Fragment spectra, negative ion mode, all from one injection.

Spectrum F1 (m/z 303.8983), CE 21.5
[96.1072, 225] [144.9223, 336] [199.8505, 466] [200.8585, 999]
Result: Reads as inorganic or metal-containing ion. (p = 0.80). It comes off at 1086 s.

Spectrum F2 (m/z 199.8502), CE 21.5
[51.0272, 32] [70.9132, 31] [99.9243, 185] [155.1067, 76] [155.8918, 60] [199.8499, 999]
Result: Reads as inorganic or metal-containing ion. (p = 0.65). It comes off at 1086 s.

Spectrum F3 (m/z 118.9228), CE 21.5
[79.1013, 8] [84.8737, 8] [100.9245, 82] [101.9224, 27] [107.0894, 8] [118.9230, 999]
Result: Reads as inorganic or metal-containing ion. (p = 0.65) The spectrum may be mixed. It comes off at 1086 s.

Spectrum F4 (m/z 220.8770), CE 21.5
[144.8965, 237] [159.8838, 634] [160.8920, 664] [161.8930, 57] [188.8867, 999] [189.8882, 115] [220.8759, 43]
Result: Reads as inorganic or metal-containing ion. (p = 0.80). It comes off at 1086 s.

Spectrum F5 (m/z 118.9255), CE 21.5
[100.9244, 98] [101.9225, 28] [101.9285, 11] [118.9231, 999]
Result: Reads as inorganic or metal-containing ion. A better scan would help confirm this. (p = 0.78) The spectrum may be mixed. It comes off at 1087 s.

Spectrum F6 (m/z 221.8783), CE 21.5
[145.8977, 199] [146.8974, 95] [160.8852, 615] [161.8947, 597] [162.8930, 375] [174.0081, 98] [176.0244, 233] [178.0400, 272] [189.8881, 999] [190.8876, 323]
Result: Reads as inorganic or metal-containing ion. (p = 0.80). It comes off at 1087 s.

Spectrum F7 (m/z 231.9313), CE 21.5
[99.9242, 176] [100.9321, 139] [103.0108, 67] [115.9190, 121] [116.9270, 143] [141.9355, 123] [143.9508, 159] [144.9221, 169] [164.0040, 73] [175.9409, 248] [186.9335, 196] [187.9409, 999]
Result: Reads as inorganic or metal-containing ion. (p = 0.80). It comes off at 1088 s.

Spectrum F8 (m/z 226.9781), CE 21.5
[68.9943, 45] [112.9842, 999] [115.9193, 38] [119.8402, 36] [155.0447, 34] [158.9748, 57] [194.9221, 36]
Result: Reads as inorganic or metal-containing ion. A better scan would help confirm this. (p = 0.78). It comes off at 1089 s.

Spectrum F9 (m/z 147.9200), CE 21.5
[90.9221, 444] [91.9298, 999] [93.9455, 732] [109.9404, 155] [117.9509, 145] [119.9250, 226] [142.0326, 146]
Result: Reads as inorganic or metal-containing ion. (p = 0.80). It comes off at 1089 s.

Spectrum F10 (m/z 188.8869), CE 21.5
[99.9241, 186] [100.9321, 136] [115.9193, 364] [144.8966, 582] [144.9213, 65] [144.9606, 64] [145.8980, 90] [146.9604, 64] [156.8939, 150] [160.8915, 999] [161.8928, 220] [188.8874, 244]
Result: Reads as inorganic or metal-containing ion. (p = 0.80). It comes off at 1089 s.

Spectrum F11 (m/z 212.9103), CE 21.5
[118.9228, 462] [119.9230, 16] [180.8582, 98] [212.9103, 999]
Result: Reads as inorganic or metal-containing ion. (p = 0.80). It comes off at 1090 s.

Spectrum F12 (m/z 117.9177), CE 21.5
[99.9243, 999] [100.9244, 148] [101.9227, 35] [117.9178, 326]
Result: Reads as inorganic or metal-containing ion. A better scan would help confirm this. (p = 0.78) The spectrum may be mixed. It comes off at 1090 s.

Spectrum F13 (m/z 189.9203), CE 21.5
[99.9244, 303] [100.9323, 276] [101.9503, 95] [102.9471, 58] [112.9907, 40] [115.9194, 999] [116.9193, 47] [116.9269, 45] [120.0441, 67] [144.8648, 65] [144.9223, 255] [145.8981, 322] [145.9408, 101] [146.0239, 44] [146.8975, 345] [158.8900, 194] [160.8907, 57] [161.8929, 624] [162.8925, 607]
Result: Reads as inorganic or metal-containing ion. (p = 0.80). It comes off at 1090 s.

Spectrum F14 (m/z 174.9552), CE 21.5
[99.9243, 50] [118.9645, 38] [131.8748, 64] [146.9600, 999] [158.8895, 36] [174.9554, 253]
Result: Reads as inorganic or metal-containing ion. (p = 0.80). It comes off at 1090 s.

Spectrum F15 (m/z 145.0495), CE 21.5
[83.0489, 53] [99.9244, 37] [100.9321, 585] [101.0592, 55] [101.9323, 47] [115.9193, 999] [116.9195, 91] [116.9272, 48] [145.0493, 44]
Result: Reads as inorganic or metal-containing ion. (p = 0.80) The spectrum may be mixed. It comes off at 1090 s.

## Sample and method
Source: Solanum lycopersicum
Instrument: Thermo Q Exactive Plus Orbitrap
Preparation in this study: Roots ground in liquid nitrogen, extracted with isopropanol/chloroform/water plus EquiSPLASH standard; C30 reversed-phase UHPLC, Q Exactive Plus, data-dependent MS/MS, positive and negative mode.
Sample: treatment: hypoxia (48 h waterlogging); extract: isopropanol/chloroform/methanol lipid extraction; strain: Moneymaker; material: roots; method: C30 reversed phase, negative mode
Study: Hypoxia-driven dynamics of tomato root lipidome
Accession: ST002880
